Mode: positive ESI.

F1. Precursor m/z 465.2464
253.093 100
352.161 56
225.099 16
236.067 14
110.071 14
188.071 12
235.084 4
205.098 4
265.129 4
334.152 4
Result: Main product ions: 352.161 C15H22N5O5+, 253.093 C10H13N4O4+, 236.067 C10H10N3O4+, 225.099 C9H13N4O3+, 188.071 C11H10NO2+, 110.071 C5H8N3+. Ion formula probably C21H33N6O6+. It comes off at 53 s.

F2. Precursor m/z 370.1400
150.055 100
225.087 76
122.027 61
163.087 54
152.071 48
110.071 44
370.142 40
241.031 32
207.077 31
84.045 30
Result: Low-mass fragments fit 152.071 C8H10NO2+, 110.071 C5H8N3+, 84.045 C4H6NO+. Often a marker: 110.071 (histidine immonium), 84.045 (glutamate or glutamine fragment); isomers are possible. It comes off at 47 s.

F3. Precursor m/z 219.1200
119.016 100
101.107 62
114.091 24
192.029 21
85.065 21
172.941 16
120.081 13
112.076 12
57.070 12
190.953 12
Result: Low-mass fragments fit 120.081 C8H10N+, 114.091 C6H12NO+, 112.076 C6H10NO+, 101.107 C5H13N2+, 57.070 C4H9+. It comes off at 59 s.

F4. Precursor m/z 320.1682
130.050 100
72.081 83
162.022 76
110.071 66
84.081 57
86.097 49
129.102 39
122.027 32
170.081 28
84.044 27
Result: Low-mass fragments fit 110.071 C5H8N3+, 86.097 C5H12N+, 84.081 C5H10N+, 84.044 C4H6NO+, 72.081 C4H10N+. Often a marker: 110.071 (histidine immonium), 86.097 (leucine or isoleucine immonium), 84.081 (lysine or pipecolate immonium); isomers are possible. It comes off at 49 s.

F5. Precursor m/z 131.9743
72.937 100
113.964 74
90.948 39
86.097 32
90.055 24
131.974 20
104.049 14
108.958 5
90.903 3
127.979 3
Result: Reads as inorganic or metal-containing ion. It comes off at 44 s.

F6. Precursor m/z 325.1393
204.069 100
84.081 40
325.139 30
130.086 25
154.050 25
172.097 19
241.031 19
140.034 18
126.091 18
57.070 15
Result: Low-mass fragments fit 172.097 C8H14NO3+, 154.050 C7H8NO3+, 140.034 C6H6NO3+, 130.086 C6H12NO2+, 126.091 C7H12NO+, 84.081 C5H10N+, 57.070 C4H9+. Often a marker: 84.081 (lysine or pipecolate immonium); isomers are possible. Tentative formulas, best first: C15H21N2O6+ (score 0.37, explains 79%). It comes off at 43 s.

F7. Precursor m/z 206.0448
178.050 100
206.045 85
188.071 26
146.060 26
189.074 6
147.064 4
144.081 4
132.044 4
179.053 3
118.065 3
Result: Precursor loses CO to 178.050. Likely xanthurenic acid, O=C(O)c1cc(O)c2cccc(O)c2n1 (C10H7NO4, [M+H]+). It comes off at 58 s.
Ranked candidates for C10H7NO4 [M+H]+: xanthurenic acid, O=C(O)c1cc(O)c2cccc(O)c2n1 0.75 | something else 0.25

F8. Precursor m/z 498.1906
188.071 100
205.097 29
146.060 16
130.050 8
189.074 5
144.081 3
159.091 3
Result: Low-mass fragments fit 130.050 C5H8NO3+. Tentative formulas, best first: C22H32N3O8S+ (score 0.35, explains 100%). It comes off at 54 s.

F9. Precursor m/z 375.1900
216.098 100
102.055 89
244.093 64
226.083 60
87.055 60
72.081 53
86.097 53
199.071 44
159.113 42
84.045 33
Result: Low-mass fragments fit 159.113 C7H15N2O2+, 102.055 C4H8NO2+, 87.055 C3H7N2O+, 86.097 C5H12N+, 84.045 C4H6NO+, 72.081 C4H10N+. Often a marker: 86.097 (leucine or isoleucine immonium), 84.045 (glutamate or glutamine fragment); isomers are possible. It comes off at 47 s.

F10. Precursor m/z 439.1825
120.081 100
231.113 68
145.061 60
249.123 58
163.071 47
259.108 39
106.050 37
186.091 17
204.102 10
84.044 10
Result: Fragments: 259.108 C14H15N2O3+, 249.123 C13H17N2O3+, 231.113 C13H15N2O2+, 163.071 C5H11N2O4+, 145.061 C5H9N2O3+, 120.081 C8H10N+. Likely formula C19H26N4O8 ([M+H]+, ion C19H27N4O8+). It comes off at 46 s.

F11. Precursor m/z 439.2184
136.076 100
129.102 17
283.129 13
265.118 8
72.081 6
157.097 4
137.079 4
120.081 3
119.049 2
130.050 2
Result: Ion formula probably C20H31N4O7+. Another ion of the same compound would help confirm this. It comes off at 53 s.

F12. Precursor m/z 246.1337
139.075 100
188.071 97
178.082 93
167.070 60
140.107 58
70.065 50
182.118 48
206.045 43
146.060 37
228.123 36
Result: Precursor loses H2O to 228.123, CH2O2 + H2O to 182.118. Fragments: 182.118 C10H16NO2+, 167.070 C9H11O3+, 146.060 C9H8NO+, 140.107 C8H14NO+, 139.075 C8H11O2+, 70.065 C4H8N+. Ion formula probably C11H20NO5+. It comes off at 60 s.

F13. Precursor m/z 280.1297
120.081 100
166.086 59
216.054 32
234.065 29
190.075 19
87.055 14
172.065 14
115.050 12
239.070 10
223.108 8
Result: Ion formula probably C13H18N3O4+. A better scan would help confirm this. It comes off at 60 s.
Ranked candidates for C13H17N3O4 [M+H]+: Gly-Gly-Phe, NCC(=O)NCC(=O)NC(Cc1ccccc1)C(=O)O 0.46 | something else 0.54

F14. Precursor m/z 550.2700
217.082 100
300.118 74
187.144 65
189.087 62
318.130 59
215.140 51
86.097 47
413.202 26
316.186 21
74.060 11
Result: Low-mass fragments fit 86.097 C5H12N+, 74.060 C3H8NO+. Often a marker: 86.097 (leucine or isoleucine immonium); isomers are possible. It comes off at 61 s.

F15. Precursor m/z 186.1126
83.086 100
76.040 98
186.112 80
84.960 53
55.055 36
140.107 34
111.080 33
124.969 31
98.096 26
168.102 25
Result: Precursor loses H2O to 168.102, CH2O2 to 140.107, C2H5NO2 to 111.080. Fragment formulas: 140.107 C8H14NO+, 83.086 C6H11+, 76.040 C2H6NO2+, 55.055 C4H7+. Likely formula C9H15NO3 ([M+H]+, ion C9H16NO3+). It comes off at 48 s.

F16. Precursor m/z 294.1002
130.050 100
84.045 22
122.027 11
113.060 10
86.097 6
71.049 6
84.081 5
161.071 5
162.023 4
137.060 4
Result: Fragment formulas: 130.050 C5H8NO3+, 122.027 C3H8NO2S+, 113.060 C6H9O2+, 86.097 C5H12N+, 84.045 C4H6NO+, 71.049 C4H7O+. Ion formula probably C11H20NO6S+. It comes off at 47 s.

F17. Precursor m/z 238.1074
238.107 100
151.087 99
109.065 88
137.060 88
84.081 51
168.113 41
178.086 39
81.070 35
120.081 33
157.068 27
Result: Precursor loses C2H4O2 to 178.086, C5H7NO3 to 109.065. Fragments: 178.086 C10H12NO2+, 137.060 C8H9O2+, 120.081 C8H10N+, 109.065 C7H9O+, 84.081 C5H10N+, 81.070 C6H9+. Composition C12H16NO4+; not identified further. It comes off at 46 s.

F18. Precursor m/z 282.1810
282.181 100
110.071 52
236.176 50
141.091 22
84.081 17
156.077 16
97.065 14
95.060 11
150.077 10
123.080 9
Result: Precursor loses CH2O2 to 236.176. Fragment formulas: 236.176 C13H22N3O+, 156.077 C6H10N3O2+, 141.091 C8H13O2+, 110.071 C5H8N3+, 97.065 C6H9O+, 84.081 C5H10N+. [M+H]+ of C14H23N3O3; probably 3-(1H-imidazol-5-yl)-2-(octanoylamino)propanoic acid, CCCCCCCC(=O)NC(Cc1cnc[nH]1)C(=O)O or a near isomer. It comes off at 44 s.
Ranked candidates for C14H23N3O3 [M+H]+: 3-(1H-imidazol-5-yl)-2-(octanoylamino)propanoic acid, CCCCCCCC(=O)NC(Cc1cnc[nH]1)C(=O)O 0.21 | something else 0.79

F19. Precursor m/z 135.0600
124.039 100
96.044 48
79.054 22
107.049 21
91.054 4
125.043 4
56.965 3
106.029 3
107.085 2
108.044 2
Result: No confident match or formula. It comes off at 59 s.

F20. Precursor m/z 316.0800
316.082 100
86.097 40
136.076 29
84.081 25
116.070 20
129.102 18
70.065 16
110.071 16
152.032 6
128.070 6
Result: Low-mass fragments fit 129.102 C6H13N2O+, 116.070 C5H10NO2+, 110.071 C5H8N3+, 86.097 C5H12N+, 84.081 C5H10N+, 70.065 C4H8N+. Often a marker: 110.071 (histidine immonium), 86.097 (leucine or isoleucine immonium), 84.081 (lysine or pipecolate immonium); isomers are possible. Tentative formulas, best first: C10H15N5O5P+ (score 0.17, explains 85%). It comes off at 58 s.

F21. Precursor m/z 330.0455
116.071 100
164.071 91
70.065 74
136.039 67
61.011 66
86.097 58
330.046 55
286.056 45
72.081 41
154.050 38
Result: Precursor loses CO2 to 286.056. Low-mass fragments fit 116.071 C5H10NO2+, 86.097 C5H12N+, 72.081 C4H10N+, 70.065 C4H8N+. Often a marker: 86.097 (leucine or isoleucine immonium), 70.065 (proline immonium); isomers are possible. It comes off at 59 s.

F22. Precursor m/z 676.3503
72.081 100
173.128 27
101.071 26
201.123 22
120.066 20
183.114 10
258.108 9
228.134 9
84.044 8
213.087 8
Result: Low-mass fragments fit 120.066 C4H10NO3+, 101.071 C4H9N2O+, 84.044 C4H6NO+, 72.081 C4H10N+. It comes off at 57 s.

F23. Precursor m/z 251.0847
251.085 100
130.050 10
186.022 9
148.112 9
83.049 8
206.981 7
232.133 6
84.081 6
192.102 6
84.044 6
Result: Ion formula probably C12H15N2O2S+. This spectrum alone may not be enough to confirm it. It comes off at 57 s.

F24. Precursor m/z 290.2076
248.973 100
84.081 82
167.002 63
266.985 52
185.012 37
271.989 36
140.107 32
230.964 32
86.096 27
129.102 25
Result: Low-mass fragments fit 140.107 C8H14NO+, 129.102 C6H13N2O+, 86.096 C5H12N+, 84.081 C5H10N+. Often a marker: 86.096 (leucine or isoleucine immonium), 84.081 (lysine or pipecolate immonium); isomers are possible. It comes off at 50 s.

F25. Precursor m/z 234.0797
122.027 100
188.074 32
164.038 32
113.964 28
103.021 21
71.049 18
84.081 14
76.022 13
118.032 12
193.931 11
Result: Precursor loses CH2O2 to 188.074. Peaks explained: 188.074 C8H14NO2S+, 164.038 C5H10NO3S+, 122.027 C3H8NO2S+, 113.964 C3NO2S+, 103.021 C4H7OS+, 71.049 C4H7O+. Ion formula probably C9H16NO4S+. It comes off at 55 s.

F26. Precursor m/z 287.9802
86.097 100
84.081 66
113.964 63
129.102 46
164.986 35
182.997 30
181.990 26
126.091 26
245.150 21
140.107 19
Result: Reads as inorganic or metal-containing ion. A better scan would help confirm this. It comes off at 45 s.

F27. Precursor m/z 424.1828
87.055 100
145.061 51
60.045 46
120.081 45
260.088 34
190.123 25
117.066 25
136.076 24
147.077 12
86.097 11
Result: Assigned ions: 145.061 C5H9N2O3+, 87.055 C3H7N2O+, 60.045 C2H6NO+. Ion formula probably C18H26N5O7+. It comes off at 51 s.
Ranked candidates for C18H25N5O7 [M+H]+: NCC(=O)NC(CO)C(=O)NC(CC(N)=O)C(=O)NC(Cc1ccccc1)C(=O)O (in silico) 0.05 | NCC(=O)NCC(=O)NC(Cc1ccccc1)C(=O)NCC(=O)NCOCC(=O)O 0.04 | NC(Cc1ccccc1)C(=O)NCC(=O)NCC(=O)NCC(=O)NC(CO)C(=O)O 0.03 | something else 0.88

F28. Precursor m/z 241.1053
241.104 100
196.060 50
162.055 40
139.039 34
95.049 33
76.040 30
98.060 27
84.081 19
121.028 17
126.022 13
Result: Low-mass fragments fit 139.039 C7H7O3+, 98.060 C5H8NO+, 95.049 C6H7O+, 84.081 C5H10N+, 76.040 C2H6NO2+. Often a marker: 84.081 (lysine or pipecolate immonium); isomers are possible. It comes off at 47 s.

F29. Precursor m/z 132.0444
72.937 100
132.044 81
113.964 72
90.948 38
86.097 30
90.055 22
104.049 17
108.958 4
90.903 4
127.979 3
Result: Precursor loses CO to 104.049. Low-mass fragments fit 104.049 C7H6N+. It comes off at 45 s.

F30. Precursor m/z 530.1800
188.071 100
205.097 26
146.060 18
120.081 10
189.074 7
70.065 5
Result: Low-mass fragments fit 120.081 C8H10N+, 70.065 C4H8N+. Tentative formulas, best first: C22H32N3O10S+ (score 0.33, explains 85%). It comes off at 56 s.

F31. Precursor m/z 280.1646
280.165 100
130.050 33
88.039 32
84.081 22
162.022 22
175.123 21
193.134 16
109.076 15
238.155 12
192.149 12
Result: Precursor loses C2H2O to 238.155. Low-mass fragments fit 130.050 C5H8NO3+, 109.076 C6H9N2+, 88.039 C3H6NO2+, 84.081 C5H10N+. Often a marker: 84.081 (lysine or pipecolate immonium); isomers are possible. Tentative formulas, best first: C14H22N3O3+ (score 0.10, explains 82%). It comes off at 55 s.

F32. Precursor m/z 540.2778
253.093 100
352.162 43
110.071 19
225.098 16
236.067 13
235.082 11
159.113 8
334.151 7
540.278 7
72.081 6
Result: Peaks explained: 352.162 C15H22N5O5+, 110.071 C5H8N3+. Likely formula C23H37N7O8 ([M+H]+, ion C23H38N7O8+). It comes off at 50 s.

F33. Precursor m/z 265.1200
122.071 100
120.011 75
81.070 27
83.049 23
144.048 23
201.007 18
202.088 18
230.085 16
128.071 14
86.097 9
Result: Low-mass fragments fit 128.071 C6H10NO2+, 122.071 C6H8N3+, 86.097 C5H12N+, 83.049 C5H7O+, 81.070 C6H9+. It comes off at 55 s.

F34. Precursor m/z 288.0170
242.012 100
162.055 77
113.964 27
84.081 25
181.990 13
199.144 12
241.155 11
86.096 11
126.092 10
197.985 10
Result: Precursor loses CH2O2 to 242.012. Assigned ions: 242.012 C9H8NO5S+, 197.985 C7H4NO4S+, 181.990 C7H4NO3S+, 162.055 C9H8NO2+, 113.964 C3NO2S+. Likely formula C10H9NO7S ([M+H]+, ion C10H10NO7S+). It comes off at 60 s.
Ranked candidates for C10H9NO7S [M+H]+: O=C(O)CC1C(=O)Nc2ccc(OS(=O)(=O)O)cc21 (in silico) 0.11 | something else 0.89

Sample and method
Sample origin: Mus musculus
Mass spectrometer: Q Exactive
Sample: treatment: sleep deprivation; material: serum; extract: methanol-water (4:1); method: C18 reverse phase, positive mode, Q Exactive; strain: C57BL/6N
Dataset: ONR Primary - plasma
